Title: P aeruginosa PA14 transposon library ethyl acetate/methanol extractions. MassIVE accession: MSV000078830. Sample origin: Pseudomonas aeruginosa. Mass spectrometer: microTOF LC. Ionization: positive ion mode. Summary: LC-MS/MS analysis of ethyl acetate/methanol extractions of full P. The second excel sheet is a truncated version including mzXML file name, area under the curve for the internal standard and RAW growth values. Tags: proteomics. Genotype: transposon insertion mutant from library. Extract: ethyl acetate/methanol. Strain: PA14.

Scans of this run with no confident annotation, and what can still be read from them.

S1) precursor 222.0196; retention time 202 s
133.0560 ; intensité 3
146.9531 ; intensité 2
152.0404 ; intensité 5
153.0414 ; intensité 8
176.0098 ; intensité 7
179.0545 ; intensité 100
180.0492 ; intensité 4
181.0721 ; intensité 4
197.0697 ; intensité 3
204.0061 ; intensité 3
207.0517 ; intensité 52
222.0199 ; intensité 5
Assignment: Reads as metal adduct ion. Confidence 0.72.

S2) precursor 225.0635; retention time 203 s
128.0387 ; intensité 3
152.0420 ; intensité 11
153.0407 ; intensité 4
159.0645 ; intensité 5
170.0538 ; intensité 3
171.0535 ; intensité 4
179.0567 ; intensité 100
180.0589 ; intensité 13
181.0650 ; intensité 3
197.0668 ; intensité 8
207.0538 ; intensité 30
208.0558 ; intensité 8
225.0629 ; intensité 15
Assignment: C13H8N2O2, seen as [M+H]+; assigned to phenazine-1-carboxylic acid, O=C(O)c1cccc2nc3ccccc3nc12.

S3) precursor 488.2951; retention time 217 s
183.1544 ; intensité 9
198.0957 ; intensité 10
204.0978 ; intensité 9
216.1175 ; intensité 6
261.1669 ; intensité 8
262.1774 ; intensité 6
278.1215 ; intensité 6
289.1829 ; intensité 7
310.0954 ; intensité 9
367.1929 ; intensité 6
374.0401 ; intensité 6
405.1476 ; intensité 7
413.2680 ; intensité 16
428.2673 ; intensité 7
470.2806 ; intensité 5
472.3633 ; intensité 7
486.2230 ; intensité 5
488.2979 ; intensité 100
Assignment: Tentative composition C26H43NNaO6+. A better scan would help confirm this.

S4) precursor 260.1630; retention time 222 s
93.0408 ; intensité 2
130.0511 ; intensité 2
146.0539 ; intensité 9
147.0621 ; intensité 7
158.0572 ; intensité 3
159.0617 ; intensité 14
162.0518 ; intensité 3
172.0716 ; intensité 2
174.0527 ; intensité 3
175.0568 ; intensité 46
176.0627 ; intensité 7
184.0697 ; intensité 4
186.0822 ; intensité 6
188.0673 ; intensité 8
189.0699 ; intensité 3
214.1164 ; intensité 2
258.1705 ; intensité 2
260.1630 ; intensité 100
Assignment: Tentative composition C16H22NO2+. A better scan would help confirm this.

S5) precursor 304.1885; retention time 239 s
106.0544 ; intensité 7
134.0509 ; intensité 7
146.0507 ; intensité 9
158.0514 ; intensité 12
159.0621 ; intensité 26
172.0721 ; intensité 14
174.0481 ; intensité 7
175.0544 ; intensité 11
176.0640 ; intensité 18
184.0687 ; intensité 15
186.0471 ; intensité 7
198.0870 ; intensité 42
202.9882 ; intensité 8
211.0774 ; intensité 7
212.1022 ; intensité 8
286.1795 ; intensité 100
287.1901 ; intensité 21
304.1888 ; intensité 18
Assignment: Tentative composition C18H26NO3+. A better scan would help confirm this. Much of the strong signal is not assigned to this ion.

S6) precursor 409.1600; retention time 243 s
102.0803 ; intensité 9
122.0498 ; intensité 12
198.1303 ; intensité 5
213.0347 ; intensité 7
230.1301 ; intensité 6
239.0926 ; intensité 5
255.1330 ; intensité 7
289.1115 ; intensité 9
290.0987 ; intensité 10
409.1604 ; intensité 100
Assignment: Ion formula C22H26NaO6+; adduct and structure open. Another ion of the same compound would help confirm this.

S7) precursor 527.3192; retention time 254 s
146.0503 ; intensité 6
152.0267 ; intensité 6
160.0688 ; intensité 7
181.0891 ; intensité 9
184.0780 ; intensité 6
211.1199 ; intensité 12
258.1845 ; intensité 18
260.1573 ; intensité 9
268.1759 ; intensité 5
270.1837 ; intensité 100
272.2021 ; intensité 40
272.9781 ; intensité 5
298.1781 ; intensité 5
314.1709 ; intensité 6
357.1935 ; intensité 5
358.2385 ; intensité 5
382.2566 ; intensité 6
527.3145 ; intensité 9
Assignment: [M+Na]+ of C26H48O9; a weak lead is Rha-C10-C10, CCCCCCCC(CC(=O)O)OC(=O)CC(CCCCCCC)OC1OC(C)C(O)C(O)C1O or something close to it. A better scan would help confirm this. Confidence 0.54.
Ranked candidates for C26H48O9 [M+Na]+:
Rha-C10-C10, CCCCCCCC(CC(=O)O)OC(=O)CC(CCCCCCC)OC1OC(C)C(O)C(O)C1O, p=0.54
something else, p=0.46
Peak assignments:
211.1199 = C8H19O6+
357.1935 = C18H29O7+ (C8H19NaO2 lost)
527.3145 = C26H48NaO9+ (precursor)

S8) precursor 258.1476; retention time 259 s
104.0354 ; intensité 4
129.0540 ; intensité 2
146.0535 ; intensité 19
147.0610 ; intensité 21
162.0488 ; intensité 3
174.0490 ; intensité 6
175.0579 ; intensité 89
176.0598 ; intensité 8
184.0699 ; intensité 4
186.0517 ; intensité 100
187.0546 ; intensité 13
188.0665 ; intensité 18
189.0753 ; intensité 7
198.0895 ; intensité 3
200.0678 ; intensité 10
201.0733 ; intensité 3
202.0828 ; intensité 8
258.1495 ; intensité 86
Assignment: Tentative composition C16H20NO2+. Much of the strong signal is not assigned to this ion.

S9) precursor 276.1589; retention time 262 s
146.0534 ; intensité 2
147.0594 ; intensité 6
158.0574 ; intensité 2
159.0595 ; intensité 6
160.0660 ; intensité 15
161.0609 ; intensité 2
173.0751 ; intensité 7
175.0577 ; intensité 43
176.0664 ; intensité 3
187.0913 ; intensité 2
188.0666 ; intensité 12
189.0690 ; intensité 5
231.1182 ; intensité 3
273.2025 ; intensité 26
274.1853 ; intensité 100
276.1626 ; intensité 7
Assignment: Tentative composition C16H22NO3+. A better scan would help confirm this. Much of the strong signal is not assigned to this ion.

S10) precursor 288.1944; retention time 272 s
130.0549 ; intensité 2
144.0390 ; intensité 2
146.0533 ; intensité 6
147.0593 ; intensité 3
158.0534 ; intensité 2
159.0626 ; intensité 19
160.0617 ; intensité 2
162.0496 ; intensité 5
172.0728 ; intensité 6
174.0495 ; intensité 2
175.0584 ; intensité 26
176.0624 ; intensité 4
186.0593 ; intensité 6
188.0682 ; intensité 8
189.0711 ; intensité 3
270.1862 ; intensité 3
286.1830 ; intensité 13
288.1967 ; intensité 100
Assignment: Tentative composition C18H26NO2+. A better scan would help confirm this.

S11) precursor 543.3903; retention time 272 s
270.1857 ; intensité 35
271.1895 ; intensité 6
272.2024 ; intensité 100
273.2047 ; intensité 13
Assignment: Tentative composition C36H51N2O2+. Confidence 0.82.
Peak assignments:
270.1857 = C18H24NO+
272.2024 = C18H26NO+

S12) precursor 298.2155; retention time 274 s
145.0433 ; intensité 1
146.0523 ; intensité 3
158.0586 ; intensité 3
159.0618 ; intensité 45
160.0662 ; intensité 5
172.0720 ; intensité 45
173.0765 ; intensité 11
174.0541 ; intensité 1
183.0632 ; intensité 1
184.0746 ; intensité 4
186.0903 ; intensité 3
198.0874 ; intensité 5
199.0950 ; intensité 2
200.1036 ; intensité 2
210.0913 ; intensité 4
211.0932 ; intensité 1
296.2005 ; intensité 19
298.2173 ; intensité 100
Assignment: Tentative composition C20H28NO+. A better scan would help confirm this.

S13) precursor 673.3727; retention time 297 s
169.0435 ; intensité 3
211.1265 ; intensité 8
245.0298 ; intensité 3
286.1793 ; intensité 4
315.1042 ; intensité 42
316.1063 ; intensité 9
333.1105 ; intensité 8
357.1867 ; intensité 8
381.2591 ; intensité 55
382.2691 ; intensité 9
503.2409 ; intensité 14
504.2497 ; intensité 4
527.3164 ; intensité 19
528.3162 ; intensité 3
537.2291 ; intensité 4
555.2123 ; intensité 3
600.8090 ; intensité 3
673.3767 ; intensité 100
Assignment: [M+Na]+ of C32H58O13; a weak lead is Rha-Rha-C10-C10, CCCCCCCC(CC(=O)O)OC(=O)CC(CCCCCCC)OC1OC(C)C(O)C(O)C1OC1OC(C)C(O)C(O)C1O or something close to it. Class: Fatty Acyls. Confidence 0.64.
Ranked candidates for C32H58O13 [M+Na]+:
Rha-Rha-C10-C10, CCCCCCCC(CC(=O)O)OC(=O)CC(CCCCCCC)OC1OC(C)C(O)C(O)C1OC1OC(C)C(O)C(O)C1O, p=0.64
CCCCCCCC(CC(=O)O)OC(=O)CC(CCCCCCC)OC1OC(C)C(O)C(OC2OC(C)C(O)C(O)C2O)C1O, p=0.06
CCCCCCCC(CC(=O)O)OC(=O)CC(CCCCCCC)OC1(OC2OC(C)C(O)C(O)C2O)COC(C)C(O)C1O, p=0.05
CCCCCC(C)C(CC(=O)O)OC(=O)CC(OC1OC(C)C(O)C(O)C1OC1OC(C)C(O)C(O)C1O)C(C)CCCCC, p=0.04
something else, p=0.21
Peak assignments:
245.0298 = C9H9O8+
503.2409 = C22H40NaO11+ (C10H18O2 lost)
527.3164 = C26H48NaO9+ (C6H10O4 lost)
673.3767 = C32H58NaO13+ (precursor)

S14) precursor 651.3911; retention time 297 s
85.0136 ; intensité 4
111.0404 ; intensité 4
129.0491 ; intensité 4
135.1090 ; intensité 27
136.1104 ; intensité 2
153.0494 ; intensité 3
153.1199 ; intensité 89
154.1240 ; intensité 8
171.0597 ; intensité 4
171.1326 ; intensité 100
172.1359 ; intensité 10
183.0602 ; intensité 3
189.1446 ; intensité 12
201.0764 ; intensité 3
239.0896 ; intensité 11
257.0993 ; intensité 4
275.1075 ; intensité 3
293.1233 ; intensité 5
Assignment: Tentative composition C32H59O13+. A better scan would help confirm this. Much of the strong signal is not assigned to this ion.

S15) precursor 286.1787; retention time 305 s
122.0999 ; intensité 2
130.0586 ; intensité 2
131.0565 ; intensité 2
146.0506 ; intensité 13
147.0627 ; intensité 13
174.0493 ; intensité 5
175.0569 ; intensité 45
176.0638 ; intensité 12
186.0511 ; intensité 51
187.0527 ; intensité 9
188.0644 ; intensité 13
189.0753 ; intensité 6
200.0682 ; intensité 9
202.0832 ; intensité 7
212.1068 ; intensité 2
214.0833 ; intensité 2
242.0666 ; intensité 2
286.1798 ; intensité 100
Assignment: Tentative composition C18H24NO2+. A better scan would help confirm this. Much of the strong signal is not assigned to this ion.

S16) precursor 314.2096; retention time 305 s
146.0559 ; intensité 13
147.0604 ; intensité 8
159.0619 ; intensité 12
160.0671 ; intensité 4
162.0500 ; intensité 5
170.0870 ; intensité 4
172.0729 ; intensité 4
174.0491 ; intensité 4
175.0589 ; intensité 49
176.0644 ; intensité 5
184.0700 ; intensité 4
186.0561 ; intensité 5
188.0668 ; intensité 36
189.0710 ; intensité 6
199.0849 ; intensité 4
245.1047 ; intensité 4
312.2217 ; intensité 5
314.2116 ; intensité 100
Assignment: Reads as magnesium adduct ion (MgC16H33NOCl+). Confidence 0.64.

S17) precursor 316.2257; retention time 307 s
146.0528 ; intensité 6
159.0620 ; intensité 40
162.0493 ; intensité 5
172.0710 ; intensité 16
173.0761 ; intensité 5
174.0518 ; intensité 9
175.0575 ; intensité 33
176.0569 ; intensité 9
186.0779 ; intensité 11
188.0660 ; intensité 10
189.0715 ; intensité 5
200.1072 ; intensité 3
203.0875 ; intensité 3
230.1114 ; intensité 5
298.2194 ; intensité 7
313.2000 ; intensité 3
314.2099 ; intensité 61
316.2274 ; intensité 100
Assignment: Tentative composition C20H30NO2+. A better scan would help confirm this.

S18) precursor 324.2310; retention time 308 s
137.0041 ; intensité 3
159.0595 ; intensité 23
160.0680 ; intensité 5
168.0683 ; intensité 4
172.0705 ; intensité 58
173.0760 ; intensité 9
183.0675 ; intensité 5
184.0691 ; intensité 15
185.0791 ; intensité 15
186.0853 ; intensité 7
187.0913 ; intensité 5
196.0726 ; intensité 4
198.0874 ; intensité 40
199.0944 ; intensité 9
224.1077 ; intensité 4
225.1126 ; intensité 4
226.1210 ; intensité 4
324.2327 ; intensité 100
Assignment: Tentative composition C22H30NO+. A better scan would help confirm this. Much of the strong signal is not assigned to this ion.

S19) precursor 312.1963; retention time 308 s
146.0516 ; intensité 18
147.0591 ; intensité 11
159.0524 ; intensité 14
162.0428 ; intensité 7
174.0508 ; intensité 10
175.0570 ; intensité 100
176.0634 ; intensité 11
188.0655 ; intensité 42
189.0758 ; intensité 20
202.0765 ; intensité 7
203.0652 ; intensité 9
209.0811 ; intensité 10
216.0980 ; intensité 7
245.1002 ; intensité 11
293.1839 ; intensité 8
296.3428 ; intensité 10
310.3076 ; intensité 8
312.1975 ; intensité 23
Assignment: Tentative composition C20H26NO2+. A better scan would help confirm this. Much of the strong signal is not assigned to this ion.

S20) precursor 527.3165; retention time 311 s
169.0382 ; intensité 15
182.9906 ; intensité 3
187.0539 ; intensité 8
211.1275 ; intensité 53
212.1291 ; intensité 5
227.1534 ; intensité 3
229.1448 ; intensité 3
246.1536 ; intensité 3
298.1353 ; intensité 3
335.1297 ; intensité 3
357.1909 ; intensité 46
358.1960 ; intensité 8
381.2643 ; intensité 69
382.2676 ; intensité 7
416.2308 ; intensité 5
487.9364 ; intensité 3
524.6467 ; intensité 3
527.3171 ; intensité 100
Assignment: [M+Na]+ of C26H48O9; probably Rha-C10-C10, CCCCCCCC(CC(=O)O)OC(=O)CC(CCCCCCC)OC1OC(C)C(O)C(O)C1O or a near isomer. Class: Fatty Acyls. Confidence 0.77.
Ranked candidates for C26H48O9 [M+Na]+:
Rha-C10-C10, CCCCCCCC(CC(=O)O)OC(=O)CC(CCCCCCC)OC1OC(C)C(O)C(O)C1O, p=0.77
something else, p=0.23
Peak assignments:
229.1448 = C12H21O4+
527.3171 = C26H48NaO9+ (precursor)

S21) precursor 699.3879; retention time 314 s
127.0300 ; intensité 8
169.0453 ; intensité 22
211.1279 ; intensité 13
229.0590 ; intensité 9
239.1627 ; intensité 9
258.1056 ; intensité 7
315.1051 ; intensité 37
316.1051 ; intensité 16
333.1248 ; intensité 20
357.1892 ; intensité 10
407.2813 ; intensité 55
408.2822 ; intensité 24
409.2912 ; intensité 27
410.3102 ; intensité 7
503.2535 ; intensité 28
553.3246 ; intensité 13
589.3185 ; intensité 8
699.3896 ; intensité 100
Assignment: Tentative composition C34H60NaO13+. A better scan would help confirm this. Confidence 0.61.
Peak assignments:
169.0453 = C6H10NaO4+
211.1279 = C10H20NaO3+
503.2535 = C24H39O11+ (C10H21NaO2 lost)
699.3896 = C34H60NaO13+ (precursor)

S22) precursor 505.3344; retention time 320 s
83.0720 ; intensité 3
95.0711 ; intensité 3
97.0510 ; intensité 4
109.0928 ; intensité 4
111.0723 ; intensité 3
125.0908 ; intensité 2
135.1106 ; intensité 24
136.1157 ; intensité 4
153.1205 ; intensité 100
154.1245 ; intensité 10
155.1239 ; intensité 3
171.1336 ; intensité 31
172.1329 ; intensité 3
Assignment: Tentative composition C26H49O9+. A better scan would help confirm this. Much of the strong signal is not assigned to this ion.

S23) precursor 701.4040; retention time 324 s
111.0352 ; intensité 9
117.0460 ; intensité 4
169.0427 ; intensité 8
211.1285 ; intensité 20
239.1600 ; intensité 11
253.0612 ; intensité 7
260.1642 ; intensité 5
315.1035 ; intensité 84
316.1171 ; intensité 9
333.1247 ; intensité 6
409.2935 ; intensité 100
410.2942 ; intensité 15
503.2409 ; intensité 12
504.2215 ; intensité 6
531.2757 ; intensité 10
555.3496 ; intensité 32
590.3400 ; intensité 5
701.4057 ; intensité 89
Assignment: [M+Na]+ of C34H62O13; a weak lead is CCCCCCCCCC(CC(=O)O)OC(=O)CC(CCCCCCC)OC1OC(C)C(O)C(O)C1OC1OC(C)C(O)C(O)C1O or something close to it. Class: Fatty Acyls. Confidence 0.52.
Ranked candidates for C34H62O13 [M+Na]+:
CCCCCCCCCC(CC(=O)O)OC(=O)CC(CCCCCCC)OC1OC(C)C(O)C(O)C1OC1OC(C)C(O)C(O)C1O, p=0.38
something else, p=0.62
Peak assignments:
211.1285 = C10H20NaO3+
239.1600 = C12H24NaO3+
503.2409 = C22H40NaO11+ (C12H22O2 lost)
555.3496 = C28H52NaO9+ (C6H10O4 lost)
701.4057 = C34H62NaO13+ (precursor)

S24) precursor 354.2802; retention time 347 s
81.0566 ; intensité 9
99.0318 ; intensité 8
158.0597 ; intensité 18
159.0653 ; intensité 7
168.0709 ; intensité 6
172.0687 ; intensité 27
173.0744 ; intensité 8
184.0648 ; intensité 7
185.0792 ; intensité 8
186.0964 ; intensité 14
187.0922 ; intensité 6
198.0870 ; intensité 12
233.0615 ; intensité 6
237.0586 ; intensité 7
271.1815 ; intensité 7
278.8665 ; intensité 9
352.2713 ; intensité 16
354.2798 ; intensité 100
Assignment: Tentative composition C24H36NO+. A better scan would help confirm this.

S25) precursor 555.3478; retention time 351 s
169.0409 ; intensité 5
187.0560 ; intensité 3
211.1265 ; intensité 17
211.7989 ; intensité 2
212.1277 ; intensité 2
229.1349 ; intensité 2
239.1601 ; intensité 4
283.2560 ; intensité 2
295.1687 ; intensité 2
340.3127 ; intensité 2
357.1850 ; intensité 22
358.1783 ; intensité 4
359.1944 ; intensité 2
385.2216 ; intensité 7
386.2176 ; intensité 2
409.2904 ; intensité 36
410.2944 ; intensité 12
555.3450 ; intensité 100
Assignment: [M+Na]+ of C28H52O9; a weak lead is CCCCCCCCCC(CC(=O)O)OC(=O)CC(CCCCCCC)OC1OC(C)C(O)C(O)C1O or something close to it. Class: Fatty Acyls. Confidence 0.51.
Ranked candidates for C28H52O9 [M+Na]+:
CCCCCCCCCC(CC(=O)O)OC(=O)CC(CCCCCCC)OC1OC(C)C(O)C(O)C1O, p=0.40
CCCCCCCCCC(CC(=O)OC(CCCCCCC)CC(=O)O)OC1OC(C)C(O)C(O)C1O, p=0.15
something else, p=0.45
Peak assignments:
239.1601 = C12H24NaO3+
357.1850 = C16H30NaO7+ (C12H22O2 lost)
409.2904 = C22H42NaO5+ (C6H10O4 lost)
555.3450 = C28H52NaO9+ (precursor)
